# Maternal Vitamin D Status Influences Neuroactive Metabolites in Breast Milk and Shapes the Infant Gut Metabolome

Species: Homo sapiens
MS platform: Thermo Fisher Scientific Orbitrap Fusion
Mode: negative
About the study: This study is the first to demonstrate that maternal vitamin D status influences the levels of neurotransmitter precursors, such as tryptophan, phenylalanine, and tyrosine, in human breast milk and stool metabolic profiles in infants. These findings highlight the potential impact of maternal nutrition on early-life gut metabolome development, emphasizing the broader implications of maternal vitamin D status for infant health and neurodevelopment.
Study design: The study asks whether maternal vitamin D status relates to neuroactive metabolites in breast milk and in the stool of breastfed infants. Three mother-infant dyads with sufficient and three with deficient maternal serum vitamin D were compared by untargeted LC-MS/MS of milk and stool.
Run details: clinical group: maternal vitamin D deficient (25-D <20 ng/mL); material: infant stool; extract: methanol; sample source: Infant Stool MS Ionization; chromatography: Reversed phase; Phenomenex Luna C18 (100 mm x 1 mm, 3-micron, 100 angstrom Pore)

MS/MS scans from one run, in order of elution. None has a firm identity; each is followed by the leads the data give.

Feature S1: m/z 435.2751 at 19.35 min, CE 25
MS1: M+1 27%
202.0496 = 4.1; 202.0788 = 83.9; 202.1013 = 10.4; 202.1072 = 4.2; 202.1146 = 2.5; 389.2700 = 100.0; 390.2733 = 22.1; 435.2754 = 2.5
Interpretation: Composition C25H39O6-; not identified further.

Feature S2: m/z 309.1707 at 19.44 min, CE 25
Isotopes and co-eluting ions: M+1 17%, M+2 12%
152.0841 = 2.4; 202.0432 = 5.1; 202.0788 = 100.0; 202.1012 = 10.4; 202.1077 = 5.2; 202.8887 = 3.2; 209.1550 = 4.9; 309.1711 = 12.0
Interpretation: Best ion formula, uncertain: C17H25O5-. This spectrum alone may not be enough to confirm it. Much of the strong signal is not assigned to this ion.

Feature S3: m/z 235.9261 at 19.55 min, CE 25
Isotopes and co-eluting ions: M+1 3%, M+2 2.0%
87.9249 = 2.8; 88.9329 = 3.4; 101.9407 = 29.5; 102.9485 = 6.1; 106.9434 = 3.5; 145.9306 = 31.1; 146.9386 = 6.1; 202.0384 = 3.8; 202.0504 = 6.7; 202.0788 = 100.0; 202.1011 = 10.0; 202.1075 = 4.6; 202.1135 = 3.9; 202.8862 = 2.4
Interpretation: Reads as inorganic or metal-containing ion. Confidence 0.80.

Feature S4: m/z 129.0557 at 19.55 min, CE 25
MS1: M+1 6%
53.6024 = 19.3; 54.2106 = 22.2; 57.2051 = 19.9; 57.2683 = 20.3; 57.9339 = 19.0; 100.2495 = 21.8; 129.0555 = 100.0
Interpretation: Composition C6H9O3-; not identified further. This scan alone may not settle the call. Much of the strong signal is not assigned to this ion.

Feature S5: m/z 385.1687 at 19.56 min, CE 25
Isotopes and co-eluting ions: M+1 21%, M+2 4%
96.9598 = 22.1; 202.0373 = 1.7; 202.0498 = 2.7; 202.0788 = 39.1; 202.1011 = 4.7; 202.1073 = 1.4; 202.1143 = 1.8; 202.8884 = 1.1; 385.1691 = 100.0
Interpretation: Formula candidates: C19H29O6S-, score 0.18.

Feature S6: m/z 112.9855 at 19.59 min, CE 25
57.9109 = 3.3; 68.9953 = 100.0 CF3- loss of CO2; 77.0562 = 3.3; 80.0176 = 3.5; 112.9853 = 12.4 C2F3O2- precursor
Interpretation: Tentatively Trifluoroacetic acid, O=C(O)C(F)(F)F (C2HF3O2, [M-H]-). Confidence 0.60.
Candidates for C2HF3O2 [M-H]-, with the chance of each: Trifluoroacetic acid, O=C(O)C(F)(F)F: 60%; 2,2-difluoro-2-hydroxyacetyl fluoride, O=C(F)C(O)(F)F: 7%; 3,3,4-trifluorodioxetane, FC1OOC1(F)F: 4%; not listed: 29%

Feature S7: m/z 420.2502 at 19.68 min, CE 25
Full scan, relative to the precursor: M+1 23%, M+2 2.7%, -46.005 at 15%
202.0788 = 18.4; 202.1011 = 2.0; 374.2450 = 100.0 C21H32N3O3- loss of CH2O2; 375.2481 = 22.5
Interpretation: Best ion formula, uncertain: C22H34N3O5-. Confidence 0.57.

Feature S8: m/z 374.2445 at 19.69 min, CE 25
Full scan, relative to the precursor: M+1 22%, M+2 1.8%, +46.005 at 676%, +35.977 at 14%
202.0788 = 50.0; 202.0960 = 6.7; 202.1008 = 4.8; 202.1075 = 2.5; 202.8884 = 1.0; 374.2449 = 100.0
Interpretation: Likely formula C21H33N3O3 ([M-H]-, ion C21H32N3O3-). Another ion of the same compound would help confirm this. Confidence 0.77.

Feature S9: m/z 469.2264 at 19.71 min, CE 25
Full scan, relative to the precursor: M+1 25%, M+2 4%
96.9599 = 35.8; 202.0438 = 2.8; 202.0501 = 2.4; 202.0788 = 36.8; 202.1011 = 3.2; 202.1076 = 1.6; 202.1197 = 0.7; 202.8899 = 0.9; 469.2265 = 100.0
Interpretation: Reads as magnesium adduct ion (MgC18H36N3O8Na-). Confidence 0.50.

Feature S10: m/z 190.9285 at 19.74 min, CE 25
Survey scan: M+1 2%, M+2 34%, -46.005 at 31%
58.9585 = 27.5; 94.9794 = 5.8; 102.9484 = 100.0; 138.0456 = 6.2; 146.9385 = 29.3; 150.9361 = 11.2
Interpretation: Reads as inorganic or metal-containing ion. Confidence 0.80.

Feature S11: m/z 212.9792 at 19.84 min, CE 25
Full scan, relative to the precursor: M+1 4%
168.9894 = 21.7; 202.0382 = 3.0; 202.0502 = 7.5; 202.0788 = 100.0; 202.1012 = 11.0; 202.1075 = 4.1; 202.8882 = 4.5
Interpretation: Composition C4F7O2-; not identified further. Much of the strong signal is not assigned to this ion.

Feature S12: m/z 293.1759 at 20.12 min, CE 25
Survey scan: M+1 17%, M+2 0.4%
96.9598 = 2.4; 136.0892 = 13.4 C9H12O-•; 192.1156 = 13.4 C12H16O2-•; 193.1597 = 85.8 C13H21O-; 194.1633 = 4.2; 202.0788 = 100.0; 202.1010 = 10.9; 202.1075 = 6.0; 202.1135 = 3.7; 236.1067 = 3.0; 249.1861 = 27.8 C16H25O2- loss of CO2; 250.1894 = 2.3; 293.1761 = 43.0 C17H25O4- precursor
Interpretation: Best ion formula, uncertain: C17H25O4-. Confidence 0.69.

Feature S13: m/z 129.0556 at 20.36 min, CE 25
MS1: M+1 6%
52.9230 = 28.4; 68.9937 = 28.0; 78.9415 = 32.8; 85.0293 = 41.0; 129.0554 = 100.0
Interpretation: Likely formula C6H10O3 ([M-H]-, ion C6H9O3-).

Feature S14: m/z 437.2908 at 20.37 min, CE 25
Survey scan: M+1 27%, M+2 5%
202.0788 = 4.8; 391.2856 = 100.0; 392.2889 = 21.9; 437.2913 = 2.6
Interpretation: Composition C25H41O6-; not identified further.

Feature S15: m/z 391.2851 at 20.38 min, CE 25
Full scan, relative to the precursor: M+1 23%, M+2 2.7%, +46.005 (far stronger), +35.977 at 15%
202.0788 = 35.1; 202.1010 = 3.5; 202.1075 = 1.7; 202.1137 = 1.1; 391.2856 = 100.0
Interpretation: Best ion formula, uncertain: C24H39O4-.

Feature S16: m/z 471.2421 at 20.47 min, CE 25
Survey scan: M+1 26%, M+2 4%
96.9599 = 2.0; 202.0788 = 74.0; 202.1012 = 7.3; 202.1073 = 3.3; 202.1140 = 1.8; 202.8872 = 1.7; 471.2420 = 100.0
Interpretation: Tentatively CC(CCC(=O)O)C1CCC2C3CCC4CC(OS(=O)(=O)O)CCC4(C)C3CC(O)C12C or a related isomer (C24H40O7S, [M-H]-). Confidence 0.50.
Candidates for C24H40O7S [M-H]-, with the chance of each: Chenodeoxycholic acid sulfate, CC(CCC(=O)O)C1CCC2C3C(OS(=O)(=O)O)CC4CC(O)CCC4(C)C3CCC12C: 8%; deoxycholic acid 12-sulfate, CC(CCC(=O)O)C1CCC2C3CCC4CC(O)CCC4(C)C3CC(OS(=O)(=O)O)C12C: 7%; deoxycholic acid sulfate, CC(CCC(=O)OS(=O)(=O)O)C1CCC2C3C(O)CC4CCCCC4(C)C3CC(O)C12C: 5%; CC(CCC(=O)O)C1CCC2C3CCC4CC(OS(=O)(=O)O)CCC4(C)C3CC(O)C12C: 3%; not listed: 77%
